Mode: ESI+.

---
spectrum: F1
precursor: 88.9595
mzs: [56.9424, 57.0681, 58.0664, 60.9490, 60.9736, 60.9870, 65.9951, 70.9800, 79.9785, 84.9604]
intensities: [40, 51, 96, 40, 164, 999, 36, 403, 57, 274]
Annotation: Likely inorganic or metal-containing ion. (p = 0.80). Retention 24.3 min.

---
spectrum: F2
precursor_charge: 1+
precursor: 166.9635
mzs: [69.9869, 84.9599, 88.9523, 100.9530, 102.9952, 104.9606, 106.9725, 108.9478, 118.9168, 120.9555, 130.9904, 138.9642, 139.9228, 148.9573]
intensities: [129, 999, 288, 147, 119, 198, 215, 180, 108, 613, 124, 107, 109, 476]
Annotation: Likely inorganic or metal-containing ion. (p = 0.80). Retention 23.0 min.

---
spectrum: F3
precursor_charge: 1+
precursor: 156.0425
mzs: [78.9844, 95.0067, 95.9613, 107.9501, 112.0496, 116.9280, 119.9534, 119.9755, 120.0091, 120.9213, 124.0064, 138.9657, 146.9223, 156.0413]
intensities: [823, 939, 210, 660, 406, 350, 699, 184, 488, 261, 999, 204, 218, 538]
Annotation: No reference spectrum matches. No formula scored well. Retention 23.6 min.

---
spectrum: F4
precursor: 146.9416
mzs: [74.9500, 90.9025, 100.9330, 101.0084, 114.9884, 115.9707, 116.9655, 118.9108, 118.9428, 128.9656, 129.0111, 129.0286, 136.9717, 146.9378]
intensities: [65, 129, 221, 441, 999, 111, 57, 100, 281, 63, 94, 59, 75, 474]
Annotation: Likely inorganic or metal-containing ion. (p = 0.80). Retention 24.7 min.

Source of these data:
Organism or sample type: Mus musculus
Mass spectrometer: 6545 Q-TOF LC/MS
Preparation in this study: BALF extracted with chloroform-methanol-water (1:3:1); LC-MS/MS on Agilent 6545 Q-TOF, Poroshell 120 SB-C18 column (2.1 x 100 mm, 2.7 um), positive electrospray.
Study design: Bronchoalveolar lavage fluid from mice with or without induced acute respiratory distress syndrome was analysed by untargeted metabolomics. ARDS mice were treated with engineered extracellular vesicles carrying IL-10 or IL-4, and compared with sham-treated and LPS-only mice and with healthy controls.
Run details: health: healthy; extract: chloroform-methanol-water (1:3:1); material: bronchoalveolar lavage fluid; latitude and longitude as deposited: 40.00 N, 83.02 W; treatment: untreated control
Data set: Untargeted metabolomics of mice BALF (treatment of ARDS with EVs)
